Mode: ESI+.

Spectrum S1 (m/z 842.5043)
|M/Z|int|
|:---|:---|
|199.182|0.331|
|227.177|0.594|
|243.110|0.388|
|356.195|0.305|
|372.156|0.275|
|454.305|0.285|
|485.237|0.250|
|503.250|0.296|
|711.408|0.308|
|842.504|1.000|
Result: No confident match or formula. tR 225 s.

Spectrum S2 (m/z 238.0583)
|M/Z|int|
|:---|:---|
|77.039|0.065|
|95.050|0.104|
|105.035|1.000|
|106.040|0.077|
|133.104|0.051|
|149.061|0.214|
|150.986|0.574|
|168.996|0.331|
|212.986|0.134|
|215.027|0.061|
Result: By mass alone: 95.050 C6H7O+, 77.039 C6H5+. tR 225 s.

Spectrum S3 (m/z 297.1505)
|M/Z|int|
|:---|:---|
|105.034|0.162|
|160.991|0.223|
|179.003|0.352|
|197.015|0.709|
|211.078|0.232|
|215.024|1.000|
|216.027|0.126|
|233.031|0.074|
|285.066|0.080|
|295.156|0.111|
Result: Composition C19H21O3+; not identified further. This scan alone may not settle the call. Much of the strong signal is not assigned to this ion. tR 234 s.

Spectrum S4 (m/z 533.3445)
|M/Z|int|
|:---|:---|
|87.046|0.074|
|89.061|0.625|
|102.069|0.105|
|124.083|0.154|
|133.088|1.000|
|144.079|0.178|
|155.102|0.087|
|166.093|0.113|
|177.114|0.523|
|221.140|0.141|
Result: Best ion formula, uncertain: C26H49N2O9+. This ion alone may not settle the call. tR 237 s.
Peak formulas, by exact mass: 89.061 C4H9O2+; 133.088 C6H13O3+; 177.114 C8H17O4+; 221.140 C10H21O5+

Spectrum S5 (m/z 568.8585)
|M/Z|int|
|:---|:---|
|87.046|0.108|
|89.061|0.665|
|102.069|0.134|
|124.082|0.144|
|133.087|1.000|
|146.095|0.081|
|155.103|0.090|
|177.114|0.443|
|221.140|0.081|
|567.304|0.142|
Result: By mass alone: 89.061 C4H9O2+, 87.046 C4H7O2+. Commonly read as 89.061 (polyethylene glycol unit), though other structures fit. tR 241 s.

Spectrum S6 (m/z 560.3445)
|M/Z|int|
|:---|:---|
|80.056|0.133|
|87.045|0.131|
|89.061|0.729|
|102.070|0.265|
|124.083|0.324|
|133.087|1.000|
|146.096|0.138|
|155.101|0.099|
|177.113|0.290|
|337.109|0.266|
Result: By mass alone: 133.087 C6H13O3+, 89.061 C4H9O2+, 87.045 C4H7O2+. Commonly read as 133.087 (polyethylene glycol unit), 89.061 (polyethylene glycol unit), though other structures fit. tR 241 s.

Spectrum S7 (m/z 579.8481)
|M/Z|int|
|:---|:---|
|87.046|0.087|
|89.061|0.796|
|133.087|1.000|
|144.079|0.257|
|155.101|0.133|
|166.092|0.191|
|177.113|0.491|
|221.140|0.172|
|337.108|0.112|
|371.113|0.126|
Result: By mass alone: 89.061 C4H9O2+, 87.046 C4H7O2+. Commonly read as 89.061 (polyethylene glycol unit), though other structures fit. tR 242 s.

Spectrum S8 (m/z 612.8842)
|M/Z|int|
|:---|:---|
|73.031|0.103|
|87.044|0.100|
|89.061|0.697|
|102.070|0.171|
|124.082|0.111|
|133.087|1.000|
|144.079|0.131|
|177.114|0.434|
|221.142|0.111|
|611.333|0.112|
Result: By mass alone: 89.061 C4H9O2+, 87.044 C4H7O2+. Commonly read as 89.061 (polyethylene glycol unit), though other structures fit. tR 246 s.

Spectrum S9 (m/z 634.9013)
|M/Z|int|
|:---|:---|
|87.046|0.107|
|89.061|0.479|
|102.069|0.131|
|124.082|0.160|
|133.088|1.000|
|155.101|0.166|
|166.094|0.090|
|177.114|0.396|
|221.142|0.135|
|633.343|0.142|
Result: By mass alone: 89.061 C4H9O2+, 87.046 C4H7O2+. Commonly read as 89.061 (polyethylene glycol unit), though other structures fit. tR 248 s.

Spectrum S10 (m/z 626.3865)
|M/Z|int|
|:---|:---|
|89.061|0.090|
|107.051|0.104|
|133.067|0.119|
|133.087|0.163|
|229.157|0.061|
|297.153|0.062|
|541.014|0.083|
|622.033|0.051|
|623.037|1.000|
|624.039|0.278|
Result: By mass alone: 133.087 C6H13O3+, 107.051 C7H7O+, 89.061 C4H9O2+. Commonly read as 133.087 (polyethylene glycol unit), though other structures fit. tR 248 s.

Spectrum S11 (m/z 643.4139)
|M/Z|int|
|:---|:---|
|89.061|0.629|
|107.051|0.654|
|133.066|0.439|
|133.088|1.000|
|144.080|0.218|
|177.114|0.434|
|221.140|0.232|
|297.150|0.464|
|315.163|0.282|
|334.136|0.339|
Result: By mass alone: 107.051 C7H7O+, 89.061 C4H9O2+. Commonly read as 89.061 (polyethylene glycol unit), though other structures fit. tR 249 s.

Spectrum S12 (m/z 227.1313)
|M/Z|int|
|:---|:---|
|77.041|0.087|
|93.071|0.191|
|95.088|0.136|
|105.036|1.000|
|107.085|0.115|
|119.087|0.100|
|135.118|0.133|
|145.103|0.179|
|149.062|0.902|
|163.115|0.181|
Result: Neutral losses: CH2O2 + H2O to 163.115, C5H8O4 to 95.088. By mass alone: 135.118 C10H15+, 119.087 C9H11+, 93.071 C7H9+. tR 249 s.

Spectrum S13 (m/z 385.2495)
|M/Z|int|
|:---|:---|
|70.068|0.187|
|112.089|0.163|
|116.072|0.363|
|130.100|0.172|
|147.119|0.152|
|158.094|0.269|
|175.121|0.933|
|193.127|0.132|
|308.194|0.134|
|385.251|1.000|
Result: By mass alone: 116.072 C5H10NO2+. tR 251 s.

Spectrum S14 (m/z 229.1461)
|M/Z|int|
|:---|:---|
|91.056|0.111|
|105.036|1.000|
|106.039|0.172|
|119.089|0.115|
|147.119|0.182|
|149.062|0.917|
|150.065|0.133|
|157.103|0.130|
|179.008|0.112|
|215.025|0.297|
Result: Best ion formula, uncertain: C12H21O4+. This ion alone may not settle the call. Much of the strong signal is not assigned to this ion. tR 258 s.

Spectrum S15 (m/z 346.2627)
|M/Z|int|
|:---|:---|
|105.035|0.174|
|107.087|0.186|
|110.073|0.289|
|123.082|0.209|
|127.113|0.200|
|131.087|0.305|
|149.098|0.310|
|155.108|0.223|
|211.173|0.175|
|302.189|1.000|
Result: Best ion formula, uncertain: C18H36NO5+. This scan alone may not settle the call. Much of the strong signal is not assigned to this ion. tR 259 s.

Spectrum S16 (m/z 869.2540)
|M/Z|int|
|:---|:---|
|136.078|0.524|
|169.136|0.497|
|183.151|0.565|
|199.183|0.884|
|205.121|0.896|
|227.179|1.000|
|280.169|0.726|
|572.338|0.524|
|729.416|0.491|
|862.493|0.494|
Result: By mass alone: 136.078 C8H10NO+. Commonly read as 136.078 (tyrosine immonium), though other structures fit. tR 261 s.

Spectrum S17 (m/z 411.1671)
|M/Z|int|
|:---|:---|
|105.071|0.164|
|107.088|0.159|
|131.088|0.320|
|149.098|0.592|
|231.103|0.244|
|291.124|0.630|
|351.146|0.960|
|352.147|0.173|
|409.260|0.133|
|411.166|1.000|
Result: Best ion formula, uncertain: C18H28NaO9+. This scan alone may not settle the call. tR 264 s.

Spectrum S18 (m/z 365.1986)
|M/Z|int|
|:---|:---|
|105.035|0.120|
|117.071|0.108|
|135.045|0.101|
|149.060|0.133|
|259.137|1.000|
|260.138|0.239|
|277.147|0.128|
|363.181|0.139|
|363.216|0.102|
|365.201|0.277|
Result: Best ion formula, uncertain: C20H29O6+. tR 264 s.

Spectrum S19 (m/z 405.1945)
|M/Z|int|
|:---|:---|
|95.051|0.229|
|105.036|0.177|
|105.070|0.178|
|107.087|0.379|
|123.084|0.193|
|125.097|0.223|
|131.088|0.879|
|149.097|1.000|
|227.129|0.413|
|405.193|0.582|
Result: By mass alone: 107.087 C8H11+, 105.070 C8H9+, 95.051 C6H7O+. tR 265 s.

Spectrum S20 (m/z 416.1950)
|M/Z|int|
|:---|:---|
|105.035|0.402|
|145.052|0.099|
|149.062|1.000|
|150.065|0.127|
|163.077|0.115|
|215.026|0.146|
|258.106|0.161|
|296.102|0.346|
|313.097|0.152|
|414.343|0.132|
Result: C19H30NO9+; most likely C19H26O9 as [M+NH4]+. No structure assigned. tR 271 s.
Peak formulas, by exact mass: 105.035 C7H5O+; 149.062 C9H9O2+; 163.077 C10H11O2+
Candidates for C19H26O9 [M+NH4]+, with the chance of each: O=C(O)CCC(=O)OCCOCCOCCOCCOC(=O)c1ccccc1 (in silico) (20%); something else (80%)

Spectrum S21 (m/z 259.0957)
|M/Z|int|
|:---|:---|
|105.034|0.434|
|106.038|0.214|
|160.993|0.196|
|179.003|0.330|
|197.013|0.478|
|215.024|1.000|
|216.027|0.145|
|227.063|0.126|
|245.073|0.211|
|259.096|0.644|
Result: Composition C13H16NaO4+; not identified further. This ion alone may not settle the call. Much of the strong signal is not assigned to this ion. tR 288 s.

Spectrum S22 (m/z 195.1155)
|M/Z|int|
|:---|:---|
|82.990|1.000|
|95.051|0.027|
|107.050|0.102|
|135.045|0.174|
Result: Best ion formula, uncertain: C8H20O3P+. tR 300 s.
Peak formulas, by exact mass: 82.990 H4O3P+
Candidates for C8H19O3P [M+H]+, with the chance of each: dibutyl hydrogen phosphite, CCCCOP(O)OCCCC (13%); something else (87%)

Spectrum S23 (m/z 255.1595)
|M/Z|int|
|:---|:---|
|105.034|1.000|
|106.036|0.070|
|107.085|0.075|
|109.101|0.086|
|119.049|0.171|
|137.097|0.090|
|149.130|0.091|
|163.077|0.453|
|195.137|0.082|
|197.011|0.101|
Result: Best ion formula, uncertain: C14H23O4+. This spectrum alone may not be enough to confirm it. tR 303 s.
Peak formulas, by exact mass: 105.034 C7H5O+; 107.085 C8H11+; 109.101 C8H13+; 119.049 C8H7O+; 137.097 C9H13O+

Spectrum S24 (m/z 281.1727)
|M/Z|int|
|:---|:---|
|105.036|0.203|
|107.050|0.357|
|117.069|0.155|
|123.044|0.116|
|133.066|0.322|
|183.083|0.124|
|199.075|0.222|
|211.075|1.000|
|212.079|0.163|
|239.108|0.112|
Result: Not annotated. tR 305 s.

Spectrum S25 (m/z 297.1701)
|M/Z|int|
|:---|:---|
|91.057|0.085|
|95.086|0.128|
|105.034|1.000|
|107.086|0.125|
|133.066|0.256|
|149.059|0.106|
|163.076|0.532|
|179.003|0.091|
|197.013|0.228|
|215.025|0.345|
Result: C16H25O5+; most likely C16H24O5 as [M+H]+. No structure assigned. This ion alone may not settle the call. tR 306 s.
Peak formulas, by exact mass: 95.086 C7H11+; 105.034 C7H5O+; 107.086 C8H11+; 133.066 C9H9O+; 163.076 C10H11O2+

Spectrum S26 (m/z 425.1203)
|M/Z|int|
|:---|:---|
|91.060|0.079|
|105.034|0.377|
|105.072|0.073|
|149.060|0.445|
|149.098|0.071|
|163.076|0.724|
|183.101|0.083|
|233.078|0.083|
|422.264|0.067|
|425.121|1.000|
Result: By mass alone: 149.098 C10H13O+, 105.072 C8H9+. tR 307 s.

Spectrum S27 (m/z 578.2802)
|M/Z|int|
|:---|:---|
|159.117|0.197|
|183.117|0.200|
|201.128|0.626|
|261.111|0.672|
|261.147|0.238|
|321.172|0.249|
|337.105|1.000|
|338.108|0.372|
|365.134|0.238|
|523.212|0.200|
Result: No confident match or formula. tR 313 s.

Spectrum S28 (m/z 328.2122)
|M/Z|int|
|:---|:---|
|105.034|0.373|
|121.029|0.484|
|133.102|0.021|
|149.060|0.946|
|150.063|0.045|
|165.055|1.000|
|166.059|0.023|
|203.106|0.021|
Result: C17H30NO5+; most likely C17H26O5 as [M+NH4]+. No structure assigned. tR 315 s.
Peak formulas, by exact mass: 105.034 C7H5O+; 121.029 C7H5O2+; 149.060 C9H9O2+; 165.055 C9H9O3+

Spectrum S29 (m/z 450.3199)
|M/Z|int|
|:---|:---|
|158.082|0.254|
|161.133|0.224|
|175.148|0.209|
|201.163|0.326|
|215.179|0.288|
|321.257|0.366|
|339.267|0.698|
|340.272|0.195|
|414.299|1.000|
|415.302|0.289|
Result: [M+H]+ of C26H43NO5, probably Glycoursodeoxycholic acid, CC(CCC(=O)NCC(=O)O)C1CCC2C3C(O)CC4CC(O)CCC4(C)C3CCC12C. Likely class: Steroids and steroid derivatives. tR 319 s.
Peak formulas, by exact mass: 158.082 C7H12NO3+ (piece *C(C)CCC(=O)NCC(=O)O); 161.133 C12H17+; 201.163 C15H21+; 321.257 C24H33+; 414.299 C26H40NO3+ loss of 2 H2O
Candidates for C26H43NO5 [M+H]+, with the chance of each: Glycoursodeoxycholic acid, CC(CCC(=O)NCC(=O)O)C1CCC2C3C(O)CC4CC(O)CCC4(C)C3CCC12C (83%); glycodeoxycholic acid, CC(CCC(=O)NCC(=O)O)C1CCC2C3CCC4CC(O)CCC4(C)C3CC(O)C12C (3%); something else (14%)

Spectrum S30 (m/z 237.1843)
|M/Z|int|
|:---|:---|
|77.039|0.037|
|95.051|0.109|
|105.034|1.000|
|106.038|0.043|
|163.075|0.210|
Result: Formula candidates: C15H25O2+ 0.24. tR 323 s.

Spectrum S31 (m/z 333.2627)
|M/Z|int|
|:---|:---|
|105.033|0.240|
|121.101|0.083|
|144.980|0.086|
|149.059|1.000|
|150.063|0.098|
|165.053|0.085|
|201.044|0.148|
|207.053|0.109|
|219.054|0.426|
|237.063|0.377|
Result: Best ion formula, uncertain: C18H37O5+. This scan alone may not settle the call. tR 325 s.

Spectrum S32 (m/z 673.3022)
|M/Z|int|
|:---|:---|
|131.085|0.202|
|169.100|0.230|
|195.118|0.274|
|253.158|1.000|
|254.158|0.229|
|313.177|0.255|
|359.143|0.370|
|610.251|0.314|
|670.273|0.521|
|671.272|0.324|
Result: Unassigned. tR 333 s.

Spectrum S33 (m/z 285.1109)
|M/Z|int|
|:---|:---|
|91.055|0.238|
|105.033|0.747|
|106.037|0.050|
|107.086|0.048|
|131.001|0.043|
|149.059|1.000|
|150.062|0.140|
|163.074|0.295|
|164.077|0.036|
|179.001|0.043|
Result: By mass alone: 91.055 C7H7+. Commonly read as 91.055 (benzyl or tropylium), though other structures fit. Formula candidates: C15H18NaO4+ 0.16. tR 335 s.

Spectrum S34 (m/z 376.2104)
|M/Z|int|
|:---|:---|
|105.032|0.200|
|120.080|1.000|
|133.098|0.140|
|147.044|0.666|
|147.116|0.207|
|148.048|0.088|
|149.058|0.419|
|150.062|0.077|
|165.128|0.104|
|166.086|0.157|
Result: Best ion formula, uncertain: C21H30NO5+. This scan alone may not settle the call. tR 338 s.

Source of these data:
Species: Homo sapiens
MS platform: maXis
Preparation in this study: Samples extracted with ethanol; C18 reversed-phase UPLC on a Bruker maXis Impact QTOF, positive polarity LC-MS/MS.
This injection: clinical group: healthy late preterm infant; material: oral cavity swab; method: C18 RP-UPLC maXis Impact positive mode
